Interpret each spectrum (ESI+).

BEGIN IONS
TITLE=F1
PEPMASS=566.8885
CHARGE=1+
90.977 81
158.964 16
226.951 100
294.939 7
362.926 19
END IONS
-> Likely inorganic or metal-containing ion. RT 7.6 min. Energy setting: 57.

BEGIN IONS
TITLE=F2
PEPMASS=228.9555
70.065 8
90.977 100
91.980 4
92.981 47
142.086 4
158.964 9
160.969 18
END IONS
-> Likely inorganic or metal-containing ion. RT 7.5 min. Energy setting: 57.

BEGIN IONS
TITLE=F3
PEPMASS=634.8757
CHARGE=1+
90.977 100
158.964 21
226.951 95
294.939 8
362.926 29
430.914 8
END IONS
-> Likely inorganic or metal-containing ion. RT 7.5 min. Energy setting: 57.

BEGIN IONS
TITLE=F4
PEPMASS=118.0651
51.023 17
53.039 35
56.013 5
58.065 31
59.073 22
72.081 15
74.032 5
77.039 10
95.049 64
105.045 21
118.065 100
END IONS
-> Ion formula C8H8N+; adduct and structure open. RT 7.6 min. Energy setting: 57.

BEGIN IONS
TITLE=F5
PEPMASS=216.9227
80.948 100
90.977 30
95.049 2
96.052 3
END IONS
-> Reads as salt cluster ion (C2H2O4ClNa4+). RT 7.6 min. Energy setting: 57.

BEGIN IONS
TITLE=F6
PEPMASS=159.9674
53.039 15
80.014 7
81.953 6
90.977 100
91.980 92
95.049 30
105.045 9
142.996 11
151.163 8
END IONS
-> Unassigned. RT 7.6 min. Energy setting: 57.

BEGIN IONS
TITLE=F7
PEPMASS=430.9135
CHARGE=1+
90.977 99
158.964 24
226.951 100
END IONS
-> Likely inorganic or metal-containing ion. RT 7.6 min. Energy setting: 57.

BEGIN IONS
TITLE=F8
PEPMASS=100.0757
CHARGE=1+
58.029 10 C2H4NO+ (C3H6 lost)
69.034 4 C4H5O+ (CH5N lost)
72.044 2 C3H6NO+ (C2H4 lost)
81.066 2
100.076 100 precursor
END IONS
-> C5H10NO+; most likely C5H9NO as [M+H]+. No structure assigned. RT 7.6 min. Energy setting: 57.
Ranked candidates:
Methyl 4-aminobutyrate, COC(=O)CCCN as [M+H-H2O]+: 0.12
N-methylcyclopropanecarboxamide, CNC(=O)C1CC1 as [M+H]+: 0.07
other: 0.81

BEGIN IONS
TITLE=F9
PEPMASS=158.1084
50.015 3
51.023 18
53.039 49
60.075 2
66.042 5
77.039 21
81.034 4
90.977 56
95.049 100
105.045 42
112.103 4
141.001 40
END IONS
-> Not annotated. RT 7.5 min. Energy setting: 57.

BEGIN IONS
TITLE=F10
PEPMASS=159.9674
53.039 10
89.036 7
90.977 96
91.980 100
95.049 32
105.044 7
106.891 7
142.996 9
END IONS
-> No confident match or formula. RT 7.5 min. Energy setting: 57.

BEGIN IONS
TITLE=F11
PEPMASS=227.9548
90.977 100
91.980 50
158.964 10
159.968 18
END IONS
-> Likely inorganic or metal-containing ion. RT 7.6 min. Energy setting: 57.

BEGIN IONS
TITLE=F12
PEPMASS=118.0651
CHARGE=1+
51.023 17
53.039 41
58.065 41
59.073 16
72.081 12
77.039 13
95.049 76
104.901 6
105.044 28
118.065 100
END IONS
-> Ion formula C8H8N+; adduct and structure open. RT 7.5 min. Energy setting: 57.

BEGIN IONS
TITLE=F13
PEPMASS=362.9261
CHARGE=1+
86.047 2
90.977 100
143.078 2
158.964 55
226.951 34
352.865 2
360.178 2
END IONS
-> Likely inorganic or metal-containing ion. RT 7.5 min. Energy setting: 57.

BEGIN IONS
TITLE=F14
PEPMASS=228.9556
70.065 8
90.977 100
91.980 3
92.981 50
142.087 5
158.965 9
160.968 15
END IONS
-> Likely inorganic or metal-containing ion. RT 7.6 min. Energy setting: 57.

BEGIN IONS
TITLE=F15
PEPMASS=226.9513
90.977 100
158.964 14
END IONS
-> Reads as salt cluster ion (C3HO4F3Na3+). RT 7.6 min. Energy setting: 57.

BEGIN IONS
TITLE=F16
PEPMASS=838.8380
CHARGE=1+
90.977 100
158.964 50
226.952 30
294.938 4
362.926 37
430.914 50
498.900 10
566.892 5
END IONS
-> Reads as salt cluster ion (C12H8O20F6Na11+). RT 7.6 min. Energy setting: 57.

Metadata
Organism or sample type: Homo sapiens
Instrument: Thermo Q Exactive HF hybrid Orbitrap
Study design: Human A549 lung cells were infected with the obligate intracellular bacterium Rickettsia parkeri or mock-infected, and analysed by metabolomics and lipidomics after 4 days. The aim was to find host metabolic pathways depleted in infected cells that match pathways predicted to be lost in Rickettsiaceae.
Material: A549 cells
Time: 4 days
Treatment: mock infection (DMEM only)
Strain: A549
Run details: genotype: Human
Study: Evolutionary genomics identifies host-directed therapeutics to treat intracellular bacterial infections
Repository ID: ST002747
